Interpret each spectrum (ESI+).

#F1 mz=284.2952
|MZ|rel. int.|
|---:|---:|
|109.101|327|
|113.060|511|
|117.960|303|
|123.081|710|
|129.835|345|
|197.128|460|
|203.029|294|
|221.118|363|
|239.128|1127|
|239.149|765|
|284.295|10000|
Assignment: Ion formula C18H38NO+; adduct and structure open. A better scan would help confirm this. RT = 8.5 min

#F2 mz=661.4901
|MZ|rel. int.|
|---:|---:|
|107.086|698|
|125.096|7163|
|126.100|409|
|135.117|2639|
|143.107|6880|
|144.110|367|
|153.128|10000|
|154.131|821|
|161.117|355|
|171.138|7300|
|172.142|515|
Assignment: Tentative formulas, best first: C36H69O10+ (83% of fragment height); C37H65N4O6+ (83% of fragment height). If right, neutral C36H68O10, [M+H]+. If C36H69O10+: fragments: 171.138 C10H19O2+, 153.128 C10H17O+, 143.107 C8H15O2+, 135.117 C10H15+, 125.096 C8H13O+, 107.086 C8H11+. RT = 7.5 min

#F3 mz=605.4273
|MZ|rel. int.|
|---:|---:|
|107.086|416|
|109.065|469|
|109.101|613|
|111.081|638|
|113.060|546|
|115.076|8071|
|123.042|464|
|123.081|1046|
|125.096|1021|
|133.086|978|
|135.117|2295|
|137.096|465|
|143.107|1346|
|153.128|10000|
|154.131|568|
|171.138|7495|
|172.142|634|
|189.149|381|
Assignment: Tentative formulas, best first: C32H61O10+ (88% of fragment height); C33H57N4O6+ (88% of fragment height). If right, neutral C32H60O10, [M+H]+. If C32H61O10+: fragment formulas: 171.138 C10H19O2+, 153.128 C10H17O+, 143.107 C8H15O2+, 137.096 C9H13O+, 135.117 C10H15+, 133.086 C6H13O3+, 125.096 C8H13O+, 123.081 C8H11O+, 115.076 C6H11O2+, 113.060 C6H9O2+, 111.081 C7H11O+, 109.101 C8H13+, 109.065 C7H9O+, 107.086 C8H11+. RT = 7.0 min

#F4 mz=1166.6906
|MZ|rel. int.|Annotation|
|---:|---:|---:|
|641.352|106||
|653.387|120||
|754.433|634||
|755.437|167||
|920.569|50||
|1035.599|94||
|1038.572|93||
|1053.608|1591||
|1054.609|292||
|1122.666|180||
|1123.672|71||
|1148.681|452|C54H95N9NaO16+ loss of H2O|
|1149.686|149||
|1166.692|10000|precursor|
Assignment: Likely formula C54H97N9O17 ([M+Na]+, ion C54H97N9NaO17+). RT = 6.8 min

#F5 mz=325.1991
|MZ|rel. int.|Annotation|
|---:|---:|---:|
|109.065|211|C7H9O+|
|109.101|183|C8H13+|
|113.060|274|C6H9O2+|
|121.101|250|C9H13+|
|123.042|144|C5H8NaO2+|
|123.081|525|C8H11O+|
|123.117|178|C9H15+|
|133.101|146|C10H13+ loss of C6H17NaO5|
|137.096|227|C9H13O+ loss of C7H17NaO4|
|151.112|164|C10H15O+ loss of C6H15NaO4|
|155.068|1796|C6H12NaO3+ loss of C10H18O2|
|169.087|248|C9H13O3+ loss of C7H17NaO2|
|183.100|360|C8H16NaO3+ loss of C8H14O2|
|261.222|244||
|279.232|244||
|289.217|241||
|307.228|154||
|325.199|10000|precursor|
Assignment: Ion formula probably C16H30NaO5+. A better scan would help confirm this. RT = 7.0 min

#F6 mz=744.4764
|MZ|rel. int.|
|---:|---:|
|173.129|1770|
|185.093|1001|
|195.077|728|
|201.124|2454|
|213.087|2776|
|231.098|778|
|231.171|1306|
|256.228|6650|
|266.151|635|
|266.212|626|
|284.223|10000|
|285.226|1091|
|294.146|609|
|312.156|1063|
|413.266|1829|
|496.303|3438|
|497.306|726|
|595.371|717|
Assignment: Small ions: 173.129 C8H17N2O2+. Tentative formulas, best first: C36H66N5O11+ (93% of fragment height). RT = 6.3 min

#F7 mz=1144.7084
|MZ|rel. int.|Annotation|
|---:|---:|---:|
|201.124|1877|C9H17N2O3+|
|213.087|1549|C9H13N2O4+|
|219.134|1127|C9H19N2O4+|
|256.227|2205|C15H30NO2+|
|284.222|5610|C16H30NO3+|
|296.197|842|C15H26N3O3+|
|312.156|1242||
|401.240|1088||
|413.265|2216||
|496.303|7021||
|497.306|899||
|514.314|1614||
|532.335|1315||
|595.371|10000||
|596.374|1536||
|613.382|1305||
|708.455|867||
|726.466|901||
Assignment: Ion formula probably C54H98N9O17+. This ion alone may not settle the call. RT = 6.8 min

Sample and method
Species: Pseudomonas sp. GM102
MS platform: Q Exactive
Study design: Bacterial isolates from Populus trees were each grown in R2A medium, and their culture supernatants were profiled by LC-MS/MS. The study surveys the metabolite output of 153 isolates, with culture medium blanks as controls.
Run details: extract: methanol-water (1:1); method: C18 reverse phase, positive mode, Q Exactive; material: culture supernatant; strain: Pseudomonas sp. GM102; medium: R2A
Data set: Populus trees 153 microbial isolates
